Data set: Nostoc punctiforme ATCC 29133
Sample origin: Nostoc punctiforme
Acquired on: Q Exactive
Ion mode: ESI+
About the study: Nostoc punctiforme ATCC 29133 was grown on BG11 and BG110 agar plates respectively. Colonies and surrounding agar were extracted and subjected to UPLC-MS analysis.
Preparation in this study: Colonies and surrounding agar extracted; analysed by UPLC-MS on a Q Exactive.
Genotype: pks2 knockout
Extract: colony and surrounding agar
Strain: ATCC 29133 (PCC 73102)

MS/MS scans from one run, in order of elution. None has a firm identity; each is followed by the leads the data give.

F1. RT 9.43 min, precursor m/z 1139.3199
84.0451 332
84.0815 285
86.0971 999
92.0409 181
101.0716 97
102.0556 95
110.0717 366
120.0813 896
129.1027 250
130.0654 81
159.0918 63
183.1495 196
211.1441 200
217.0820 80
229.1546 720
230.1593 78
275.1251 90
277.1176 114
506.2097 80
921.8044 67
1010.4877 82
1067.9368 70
Fragments with one fitting formula: 130.0654 C9H8N+, 120.0813 C8H10N+, 102.0556 C4H8NO2+, 101.0716 C4H9N2O+, 86.0971 C5H12N+, 84.0815 C5H10N+, 84.0451 C4H6NO+. Commonly read as 120.0813 (phenylalanine immonium), 86.0971 (leucine or isoleucine immonium), 84.0815 (lysine or pipecolate immonium), though other structures fit.

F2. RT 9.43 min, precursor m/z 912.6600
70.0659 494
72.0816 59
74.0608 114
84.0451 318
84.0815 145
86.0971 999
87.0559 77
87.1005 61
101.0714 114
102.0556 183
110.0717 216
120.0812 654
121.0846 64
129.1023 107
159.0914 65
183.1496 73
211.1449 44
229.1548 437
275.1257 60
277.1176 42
Fragments with one fitting formula: 120.0812 C8H10N+, 102.0556 C4H8NO2+, 101.0714 C4H9N2O+, 87.0559 C3H7N2O+, 86.0971 C5H12N+, 84.0815 C5H10N+, 84.0451 C4H6NO+, 74.0608 C3H8NO+, 72.0816 C4H10N+, 70.0659 C4H8N+. Commonly read as 120.0812 (phenylalanine immonium), 86.0971 (leucine or isoleucine immonium), 84.0451 (glutamate or glutamine fragment), though other structures fit.

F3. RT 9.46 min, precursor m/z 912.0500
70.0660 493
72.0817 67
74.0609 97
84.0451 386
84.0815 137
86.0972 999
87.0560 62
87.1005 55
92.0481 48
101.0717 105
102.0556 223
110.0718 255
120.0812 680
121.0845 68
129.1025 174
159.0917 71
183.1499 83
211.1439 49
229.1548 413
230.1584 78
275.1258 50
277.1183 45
Fragments with one fitting formula: 120.0812 C8H10N+, 102.0556 C4H8NO2+, 101.0717 C4H9N2O+, 87.0560 C3H7N2O+, 86.0972 C5H12N+, 84.0815 C5H10N+, 84.0451 C4H6NO+, 74.0609 C3H8NO+, 72.0817 C4H10N+, 70.0660 C4H8N+. Commonly read as 120.0812 (phenylalanine immonium), 86.0972 (leucine or isoleucine immonium), 84.0451 (glutamate or glutamine fragment), though other structures fit.

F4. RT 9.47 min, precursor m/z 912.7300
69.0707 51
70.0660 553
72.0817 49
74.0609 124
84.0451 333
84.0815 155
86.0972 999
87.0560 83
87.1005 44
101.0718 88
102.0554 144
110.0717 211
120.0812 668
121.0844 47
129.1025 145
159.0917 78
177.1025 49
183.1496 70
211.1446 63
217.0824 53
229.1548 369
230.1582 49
Fragments with one fitting formula: 120.0812 C8H10N+, 102.0554 C4H8NO2+, 101.0718 C4H9N2O+, 87.0560 C3H7N2O+, 86.0972 C5H12N+, 84.0815 C5H10N+, 84.0451 C4H6NO+, 74.0609 C3H8NO+, 70.0660 C4H8N+, 69.0707 C5H9+. Commonly read as 120.0812 (phenylalanine immonium), 86.0972 (leucine or isoleucine immonium), 84.0815 (lysine or pipecolate immonium), though other structures fit.

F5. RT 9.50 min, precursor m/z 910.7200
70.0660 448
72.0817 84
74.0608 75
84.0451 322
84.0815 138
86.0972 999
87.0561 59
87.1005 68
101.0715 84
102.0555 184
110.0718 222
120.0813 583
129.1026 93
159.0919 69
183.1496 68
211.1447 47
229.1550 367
Fragments with one fitting formula: 159.0919 C10H11N2+, 120.0813 C8H10N+, 102.0555 C4H8NO2+, 101.0715 C4H9N2O+, 87.0561 C3H7N2O+, 86.0972 C5H12N+, 84.0815 C5H10N+, 84.0451 C4H6NO+, 74.0608 C3H8NO+, 72.0817 C4H10N+, 70.0660 C4H8N+. Commonly read as 120.0813 (phenylalanine immonium), 86.0972 (leucine or isoleucine immonium), 84.0451 (glutamate or glutamine fragment), though other structures fit.

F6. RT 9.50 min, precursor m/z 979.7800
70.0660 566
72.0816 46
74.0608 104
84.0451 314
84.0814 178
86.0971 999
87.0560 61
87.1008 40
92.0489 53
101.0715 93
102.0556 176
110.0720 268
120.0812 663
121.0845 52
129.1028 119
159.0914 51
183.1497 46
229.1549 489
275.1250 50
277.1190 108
Fragments with one fitting formula: 120.0812 C8H10N+, 102.0556 C4H8NO2+, 101.0715 C4H9N2O+, 87.0560 C3H7N2O+, 86.0971 C5H12N+, 84.0814 C5H10N+, 84.0451 C4H6NO+, 74.0608 C3H8NO+, 70.0660 C4H8N+. Commonly read as 120.0812 (phenylalanine immonium), 86.0971 (leucine or isoleucine immonium), 84.0814 (lysine or pipecolate immonium), though other structures fit.

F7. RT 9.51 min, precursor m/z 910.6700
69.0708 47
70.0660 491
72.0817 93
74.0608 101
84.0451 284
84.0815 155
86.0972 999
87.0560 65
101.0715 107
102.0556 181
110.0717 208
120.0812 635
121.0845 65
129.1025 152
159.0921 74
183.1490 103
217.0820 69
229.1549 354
Fragments with one fitting formula: 159.0921 C10H11N2+, 120.0812 C8H10N+, 102.0556 C4H8NO2+, 101.0715 C4H9N2O+, 87.0560 C3H7N2O+, 86.0972 C5H12N+, 84.0815 C5H10N+, 84.0451 C4H6NO+, 74.0608 C3H8NO+, 72.0817 C4H10N+, 70.0660 C4H8N+. Commonly read as 120.0812 (phenylalanine immonium), 86.0972 (leucine or isoleucine immonium), 84.0815 (lysine or pipecolate immonium), though other structures fit.

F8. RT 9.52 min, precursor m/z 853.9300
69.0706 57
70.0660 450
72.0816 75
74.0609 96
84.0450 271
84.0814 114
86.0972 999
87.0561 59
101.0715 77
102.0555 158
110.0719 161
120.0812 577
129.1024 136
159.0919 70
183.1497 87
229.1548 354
Fragments with one fitting formula: 159.0919 C10H11N2+, 120.0812 C8H10N+, 102.0555 C4H8NO2+, 101.0715 C4H9N2O+, 87.0561 C3H7N2O+, 86.0972 C5H12N+, 84.0814 C5H10N+, 84.0450 C4H6NO+, 74.0609 C3H8NO+, 72.0816 C4H10N+, 70.0660 C4H8N+, 69.0706 C5H9+. Commonly read as 120.0812 (phenylalanine immonium), 86.0972 (leucine or isoleucine immonium), 84.0450 (glutamate or glutamine fragment), though other structures fit.

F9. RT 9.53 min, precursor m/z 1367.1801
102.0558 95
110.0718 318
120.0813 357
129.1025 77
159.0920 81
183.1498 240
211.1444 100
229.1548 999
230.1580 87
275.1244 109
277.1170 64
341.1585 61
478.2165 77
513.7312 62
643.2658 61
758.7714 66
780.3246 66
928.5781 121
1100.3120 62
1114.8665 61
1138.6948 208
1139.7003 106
Fragments with one fitting formula: 159.0920 C10H11N2+, 120.0813 C8H10N+, 102.0558 C4H8NO2+. Commonly read as 120.0813 (phenylalanine immonium), though other structures fit.

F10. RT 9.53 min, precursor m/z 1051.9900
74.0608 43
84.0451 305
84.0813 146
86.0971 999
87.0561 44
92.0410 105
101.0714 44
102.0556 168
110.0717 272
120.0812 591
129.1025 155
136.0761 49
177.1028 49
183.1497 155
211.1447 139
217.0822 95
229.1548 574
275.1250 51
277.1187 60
Fragments with one fitting formula: 120.0812 C8H10N+, 102.0556 C4H8NO2+, 86.0971 C5H12N+, 84.0813 C5H10N+, 84.0451 C4H6NO+. Commonly read as 120.0812 (phenylalanine immonium), 86.0971 (leucine or isoleucine immonium), 84.0451 (glutamate or glutamine fragment), though other structures fit.

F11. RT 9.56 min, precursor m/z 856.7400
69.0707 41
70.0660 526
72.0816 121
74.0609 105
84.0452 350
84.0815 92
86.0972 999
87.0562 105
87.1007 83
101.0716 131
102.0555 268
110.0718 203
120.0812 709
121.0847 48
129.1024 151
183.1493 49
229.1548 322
Fragments with one fitting formula: 120.0812 C8H10N+, 102.0555 C4H8NO2+, 101.0716 C4H9N2O+, 87.0562 C3H7N2O+, 86.0972 C5H12N+, 84.0815 C5H10N+, 84.0452 C4H6NO+, 74.0609 C3H8NO+, 72.0816 C4H10N+, 70.0660 C4H8N+. Commonly read as 120.0812 (phenylalanine immonium), 86.0972 (leucine or isoleucine immonium), 84.0452 (glutamate or glutamine fragment), though other structures fit.

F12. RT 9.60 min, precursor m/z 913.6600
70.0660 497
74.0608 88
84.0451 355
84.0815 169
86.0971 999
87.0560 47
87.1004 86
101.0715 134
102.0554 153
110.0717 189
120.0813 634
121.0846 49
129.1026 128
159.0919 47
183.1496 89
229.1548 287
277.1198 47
Fragments with one fitting formula: 120.0813 C8H10N+, 102.0554 C4H8NO2+, 101.0715 C4H9N2O+, 86.0971 C5H12N+, 84.0815 C5H10N+, 84.0451 C4H6NO+, 74.0608 C3H8NO+, 70.0660 C4H8N+. Commonly read as 120.0813 (phenylalanine immonium), 86.0971 (leucine or isoleucine immonium), 84.0815 (lysine or pipecolate immonium), though other structures fit.

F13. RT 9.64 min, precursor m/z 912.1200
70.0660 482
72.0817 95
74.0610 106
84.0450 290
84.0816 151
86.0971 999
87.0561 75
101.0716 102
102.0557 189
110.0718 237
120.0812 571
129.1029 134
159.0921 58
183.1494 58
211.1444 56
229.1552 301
Fragments with one fitting formula: 159.0921 C10H11N2+, 120.0812 C8H10N+, 102.0557 C4H8NO2+, 101.0716 C4H9N2O+, 87.0561 C3H7N2O+, 86.0971 C5H12N+, 84.0816 C5H10N+, 84.0450 C4H6NO+, 74.0610 C3H8NO+, 72.0817 C4H10N+, 70.0660 C4H8N+. Commonly read as 120.0812 (phenylalanine immonium), 86.0971 (leucine or isoleucine immonium), 84.0816 (lysine or pipecolate immonium), though other structures fit.

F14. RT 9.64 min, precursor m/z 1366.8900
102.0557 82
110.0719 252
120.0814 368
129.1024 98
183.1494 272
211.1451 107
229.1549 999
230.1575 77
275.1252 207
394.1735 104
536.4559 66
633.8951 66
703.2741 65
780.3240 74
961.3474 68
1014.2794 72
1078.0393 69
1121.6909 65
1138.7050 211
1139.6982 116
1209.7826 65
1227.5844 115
Fragments with one fitting formula: 120.0814 C8H10N+, 102.0557 C4H8NO2+. Commonly read as 120.0814 (phenylalanine immonium), though other structures fit.

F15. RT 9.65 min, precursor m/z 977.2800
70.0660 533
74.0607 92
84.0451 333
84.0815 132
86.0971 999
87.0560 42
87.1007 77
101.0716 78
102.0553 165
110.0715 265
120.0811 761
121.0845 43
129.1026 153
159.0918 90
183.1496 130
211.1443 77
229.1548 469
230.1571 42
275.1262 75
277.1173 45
Fragments with one fitting formula: 159.0918 C10H11N2+, 120.0811 C8H10N+, 102.0553 C4H8NO2+, 101.0716 C4H9N2O+, 86.0971 C5H12N+, 84.0815 C5H10N+, 84.0451 C4H6NO+, 74.0607 C3H8NO+, 70.0660 C4H8N+. Commonly read as 120.0811 (phenylalanine immonium), 86.0971 (leucine or isoleucine immonium), 84.0451 (glutamate or glutamine fragment), though other structures fit.

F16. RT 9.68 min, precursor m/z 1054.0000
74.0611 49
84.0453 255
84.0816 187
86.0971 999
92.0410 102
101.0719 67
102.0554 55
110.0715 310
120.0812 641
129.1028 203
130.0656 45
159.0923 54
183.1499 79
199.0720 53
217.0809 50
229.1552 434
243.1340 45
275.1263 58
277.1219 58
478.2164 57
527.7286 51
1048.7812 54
Fragments with one fitting formula: 159.0923 C10H11N2+, 120.0812 C8H10N+, 102.0554 C4H8NO2+, 101.0719 C4H9N2O+, 86.0971 C5H12N+, 84.0816 C5H10N+, 84.0453 C4H6NO+. Commonly read as 120.0812 (phenylalanine immonium), 86.0971 (leucine or isoleucine immonium), 84.0816 (lysine or pipecolate immonium), though other structures fit.

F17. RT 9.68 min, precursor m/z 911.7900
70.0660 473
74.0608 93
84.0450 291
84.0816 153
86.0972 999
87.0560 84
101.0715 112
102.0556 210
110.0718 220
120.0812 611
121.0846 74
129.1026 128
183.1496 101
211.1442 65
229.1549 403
Fragments with one fitting formula: 120.0812 C8H10N+, 102.0556 C4H8NO2+, 101.0715 C4H9N2O+, 87.0560 C3H7N2O+, 86.0972 C5H12N+, 84.0816 C5H10N+, 84.0450 C4H6NO+, 74.0608 C3H8NO+, 70.0660 C4H8N+. Commonly read as 120.0812 (phenylalanine immonium), 86.0972 (leucine or isoleucine immonium), 84.0816 (lysine or pipecolate immonium), though other structures fit.

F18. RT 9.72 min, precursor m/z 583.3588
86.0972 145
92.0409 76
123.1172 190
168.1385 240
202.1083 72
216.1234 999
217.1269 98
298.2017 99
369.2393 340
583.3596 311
Fragments with one fitting formula: 123.1172 C9H15+, 86.0972 C5H12N+.

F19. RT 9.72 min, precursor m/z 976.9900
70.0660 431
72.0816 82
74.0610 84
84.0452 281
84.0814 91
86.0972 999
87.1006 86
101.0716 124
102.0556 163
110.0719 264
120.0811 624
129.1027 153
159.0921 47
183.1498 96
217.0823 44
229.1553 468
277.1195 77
Fragments with one fitting formula: 120.0811 C8H10N+, 102.0556 C4H8NO2+, 101.0716 C4H9N2O+, 86.0972 C5H12N+, 84.0814 C5H10N+, 84.0452 C4H6NO+, 74.0610 C3H8NO+, 72.0816 C4H10N+, 70.0660 C4H8N+. Commonly read as 120.0811 (phenylalanine immonium), 86.0972 (leucine or isoleucine immonium), 84.0452 (glutamate or glutamine fragment), though other structures fit.

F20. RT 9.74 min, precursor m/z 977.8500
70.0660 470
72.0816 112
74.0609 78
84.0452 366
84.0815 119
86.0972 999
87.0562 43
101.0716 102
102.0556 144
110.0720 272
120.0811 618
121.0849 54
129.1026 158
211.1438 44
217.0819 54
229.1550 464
Fragments with one fitting formula: 120.0811 C8H10N+, 102.0556 C4H8NO2+, 101.0716 C4H9N2O+, 86.0972 C5H12N+, 84.0815 C5H10N+, 84.0452 C4H6NO+, 74.0609 C3H8NO+, 72.0816 C4H10N+, 70.0660 C4H8N+. Commonly read as 120.0811 (phenylalanine immonium), 86.0972 (leucine or isoleucine immonium), 84.0452 (glutamate or glutamine fragment), though other structures fit.

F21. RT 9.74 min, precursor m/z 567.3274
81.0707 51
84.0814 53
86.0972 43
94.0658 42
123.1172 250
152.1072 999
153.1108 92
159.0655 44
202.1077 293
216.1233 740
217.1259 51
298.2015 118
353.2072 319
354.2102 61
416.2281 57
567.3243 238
Fragments with one fitting formula: 123.1172 C9H15+, 84.0814 C5H10N+, 81.0707 C6H9+.

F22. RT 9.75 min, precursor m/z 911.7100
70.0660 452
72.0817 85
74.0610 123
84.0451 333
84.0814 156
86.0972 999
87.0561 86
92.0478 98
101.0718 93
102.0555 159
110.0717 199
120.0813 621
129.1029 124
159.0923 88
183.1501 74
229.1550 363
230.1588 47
Fragments with one fitting formula: 159.0923 C10H11N2+, 120.0813 C8H10N+, 102.0555 C4H8NO2+, 101.0718 C4H9N2O+, 87.0561 C3H7N2O+, 86.0972 C5H12N+, 84.0814 C5H10N+, 84.0451 C4H6NO+, 74.0610 C3H8NO+, 72.0817 C4H10N+, 70.0660 C4H8N+. Commonly read as 120.0813 (phenylalanine immonium), 86.0972 (leucine or isoleucine immonium), 84.0814 (lysine or pipecolate immonium), though other structures fit.
